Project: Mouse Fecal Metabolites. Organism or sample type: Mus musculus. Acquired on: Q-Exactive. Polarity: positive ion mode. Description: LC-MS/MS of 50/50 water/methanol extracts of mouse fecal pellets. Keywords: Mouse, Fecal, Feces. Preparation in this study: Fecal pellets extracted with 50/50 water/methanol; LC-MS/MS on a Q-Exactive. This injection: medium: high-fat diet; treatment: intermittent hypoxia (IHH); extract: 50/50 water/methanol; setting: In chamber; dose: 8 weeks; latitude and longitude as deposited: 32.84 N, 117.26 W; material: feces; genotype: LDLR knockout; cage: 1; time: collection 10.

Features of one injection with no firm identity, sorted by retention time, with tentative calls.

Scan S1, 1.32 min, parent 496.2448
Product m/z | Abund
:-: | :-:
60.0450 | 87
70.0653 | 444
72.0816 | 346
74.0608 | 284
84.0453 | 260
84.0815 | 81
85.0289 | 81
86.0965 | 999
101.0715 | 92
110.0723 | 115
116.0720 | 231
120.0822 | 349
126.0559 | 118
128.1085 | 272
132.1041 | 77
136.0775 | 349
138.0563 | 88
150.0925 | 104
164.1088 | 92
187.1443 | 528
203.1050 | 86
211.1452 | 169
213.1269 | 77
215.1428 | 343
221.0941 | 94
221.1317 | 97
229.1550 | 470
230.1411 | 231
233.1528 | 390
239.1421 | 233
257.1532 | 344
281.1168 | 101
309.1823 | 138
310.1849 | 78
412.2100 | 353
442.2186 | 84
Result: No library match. No confident formula. Low-mass fragments fit 126.0559 C6H8NO2+, 101.0715 C4H9N2O+, 86.0965 C5H12N+, 85.0289 C4H5O2+, 84.0815 C5H10N+, 84.0453 C4H6NO+, 74.0608 C3H8NO+, 72.0816 C4H10N+, 70.0653 C4H8N+, 60.0450 C2H6NO+. Commonly read as 86.0965 (leucine or isoleucine immonium), 84.0453 (glutamate or glutamine fragment), 70.0653 (proline immonium), though other structures fit.

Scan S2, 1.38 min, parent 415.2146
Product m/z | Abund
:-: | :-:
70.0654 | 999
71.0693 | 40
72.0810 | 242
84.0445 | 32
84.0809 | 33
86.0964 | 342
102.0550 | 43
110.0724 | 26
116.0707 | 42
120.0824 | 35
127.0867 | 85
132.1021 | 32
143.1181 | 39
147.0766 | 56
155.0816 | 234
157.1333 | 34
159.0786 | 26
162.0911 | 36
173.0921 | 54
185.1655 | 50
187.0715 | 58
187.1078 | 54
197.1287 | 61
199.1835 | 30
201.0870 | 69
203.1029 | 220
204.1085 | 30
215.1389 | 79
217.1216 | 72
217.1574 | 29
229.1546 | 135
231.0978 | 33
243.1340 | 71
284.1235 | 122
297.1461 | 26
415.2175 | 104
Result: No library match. No confident formula. Low-mass fragments fit 173.0921 C7H13N2O3+, 147.0766 C5H11N2O3+, 86.0964 C5H12N+, 72.0810 C4H10N+, 70.0654 C4H8N+. Commonly read as 86.0964 (leucine or isoleucine immonium), 70.0654 (proline immonium), though other structures fit.

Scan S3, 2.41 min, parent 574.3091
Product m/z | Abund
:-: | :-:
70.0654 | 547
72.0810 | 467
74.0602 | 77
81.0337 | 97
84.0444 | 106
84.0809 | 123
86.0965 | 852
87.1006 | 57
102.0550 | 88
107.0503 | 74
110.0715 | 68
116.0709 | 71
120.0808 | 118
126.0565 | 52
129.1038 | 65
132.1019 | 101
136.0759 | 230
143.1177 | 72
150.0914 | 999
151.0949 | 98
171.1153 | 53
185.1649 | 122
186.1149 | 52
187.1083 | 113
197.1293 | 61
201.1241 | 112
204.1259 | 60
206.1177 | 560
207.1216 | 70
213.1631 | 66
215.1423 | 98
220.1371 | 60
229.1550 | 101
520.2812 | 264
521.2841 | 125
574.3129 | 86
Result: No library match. No confident formula. Low-mass fragments fit 136.0759 C8H10NO+, 120.0808 C8H10N+, 116.0709 C5H10NO2+, 102.0550 C4H8NO2+, 86.0965 C5H12N+, 84.0809 C5H10N+, 84.0444 C4H6NO+, 81.0337 C5H5O+, 74.0602 C3H8NO+, 72.0810 C4H10N+, 70.0654 C4H8N+. Commonly read as 136.0759 (tyrosine immonium), 86.0965 (leucine or isoleucine immonium), 70.0654 (proline immonium), though other structures fit.

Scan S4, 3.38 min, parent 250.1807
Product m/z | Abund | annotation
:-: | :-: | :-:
55.0550 | 110 | C4H7+
59.0500 | 150 | C3H7O+
67.0550 | 113 | C5H7+
69.0707 | 178 | C5H9+
81.0699 | 285 | C6H9+
83.0861 | 60 | C6H11+
84.0808 | 220 | 
86.0973 | 188 | 
93.0708 | 174 | C7H9+
95.0855 | 359 | C7H11+
97.0655 | 60 | C6H9O+
107.0866 | 187 | 
109.1022 | 128 | 
119.0866 | 136 | 
121.1026 | 162 | 
129.0714 | 140 | 
131.0874 | 130 | 
133.1030 | 145 | 
137.0616 | 172 | 
143.0875 | 120 | 
145.1013 | 214 | C11H13+
147.1185 | 60 | 
157.1014 | 516 | C12H13+ loss of C3H11NO2
159.1192 | 155 | 
169.1010 | 228 | C13H13+ loss of C2H11NO2
171.1168 | 450 | C13H15+ loss of C2H9NO2
181.1014 | 449 | 
183.1189 | 60 | 
187.1505 | 118 | 
195.1170 | 999 | 
205.1593 | 298 | C14H21O+ loss of CH3NO
209.1321 | 373 | 
215.1452 | 65 | 
233.1538 | 300 | C15H21O2+ loss of NH3
236.1588 | 61 | 
250.1837 | 135 | 
Result: Best ion formula, uncertain: C15H24NO2+.

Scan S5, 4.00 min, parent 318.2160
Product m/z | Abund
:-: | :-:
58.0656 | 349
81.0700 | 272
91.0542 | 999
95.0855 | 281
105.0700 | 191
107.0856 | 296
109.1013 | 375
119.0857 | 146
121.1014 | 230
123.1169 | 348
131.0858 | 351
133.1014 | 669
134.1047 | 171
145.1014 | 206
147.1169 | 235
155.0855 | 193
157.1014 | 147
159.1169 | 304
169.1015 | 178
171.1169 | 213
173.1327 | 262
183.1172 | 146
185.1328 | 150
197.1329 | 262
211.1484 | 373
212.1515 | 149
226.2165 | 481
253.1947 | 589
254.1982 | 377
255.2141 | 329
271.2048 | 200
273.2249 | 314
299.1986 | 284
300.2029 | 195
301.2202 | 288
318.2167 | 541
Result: Best ion formula, uncertain: C20H29O3+. The selected precursor is its M+1 isotope peak.

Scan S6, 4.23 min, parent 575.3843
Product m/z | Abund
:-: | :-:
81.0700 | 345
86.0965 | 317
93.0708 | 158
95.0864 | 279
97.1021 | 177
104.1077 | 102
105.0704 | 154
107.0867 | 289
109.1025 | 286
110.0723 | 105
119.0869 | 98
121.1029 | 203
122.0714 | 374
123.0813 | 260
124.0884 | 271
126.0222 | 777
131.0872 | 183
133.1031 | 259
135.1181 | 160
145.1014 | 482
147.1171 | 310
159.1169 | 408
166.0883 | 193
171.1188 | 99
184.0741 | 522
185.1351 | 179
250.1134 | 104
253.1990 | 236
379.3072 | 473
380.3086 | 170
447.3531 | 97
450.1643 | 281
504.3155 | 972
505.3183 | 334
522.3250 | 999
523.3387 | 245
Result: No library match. No confident formula. Low-mass fragments fit 159.1169 C12H15+, 147.1171 C11H15+, 145.1014 C11H13+, 123.0813 C8H11O+, 105.0704 C8H9+, 104.1077 C5H14NO+, 97.1021 C7H13+, 95.0864 C7H11+, 93.0708 C7H9+, 86.0965 C5H12N+, 81.0700 C6H9+.

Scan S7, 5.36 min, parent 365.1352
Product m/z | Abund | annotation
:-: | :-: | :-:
57.0707 | 94 | C4H9+
59.0499 | 24 | C3H7O+
67.0550 | 85 | C5H7+
69.0705 | 31 | C5H9+
71.0863 | 81 | C5H11+
81.0700 | 157 | C6H9+
83.0864 | 33 | C6H11+
85.1018 | 62 | C6H13+
87.0446 | 39 | C4H7O2+
89.0605 | 79 | 
91.0546 | 40 | C7H7+
93.0709 | 104 | C7H9+
95.0856 | 158 | C7H11+
99.0813 | 25 | C6H11O+
105.0707 | 65 | C8H9+
107.0866 | 78 | 
109.0657 | 28 | C7H9O+
109.1024 | 115 | 
119.0869 | 71 | 
121.1024 | 77 | 
123.1177 | 40 | C9H15+
126.0242 | 33 | 
131.0865 | 38 | C10H11+
133.0874 | 37 | 
133.1030 | 76 | 
135.1180 | 39 | 
145.1031 | 98 | 
147.1187 | 84 | 
149.1340 | 32 | 
159.1174 | 50 | C12H15+
173.1340 | 55 | 
195.1244 | 34 | 
243.1022 | 28 | C15H15O3+
347.2654 | 31 | 
349.2966 | 28 | 
365.1362 | 999 | C20H22NaO5+ precursor
Result: C20H22NaO5+; most likely C20H22O5 as [M+Na]+. No structure assigned.

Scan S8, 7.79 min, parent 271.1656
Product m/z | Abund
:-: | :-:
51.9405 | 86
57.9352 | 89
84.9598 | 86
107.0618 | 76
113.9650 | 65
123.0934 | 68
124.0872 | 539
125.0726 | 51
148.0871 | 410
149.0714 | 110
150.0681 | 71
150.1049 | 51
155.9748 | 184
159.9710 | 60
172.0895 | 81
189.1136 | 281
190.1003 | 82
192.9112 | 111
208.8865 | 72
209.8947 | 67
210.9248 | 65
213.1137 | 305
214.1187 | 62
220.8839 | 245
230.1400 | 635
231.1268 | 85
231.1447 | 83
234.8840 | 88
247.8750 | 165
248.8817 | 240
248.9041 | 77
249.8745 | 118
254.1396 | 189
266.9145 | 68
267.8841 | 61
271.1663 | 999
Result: Best ion formula, uncertain: C14H19N6+. Another ion of the same compound would help confirm this.
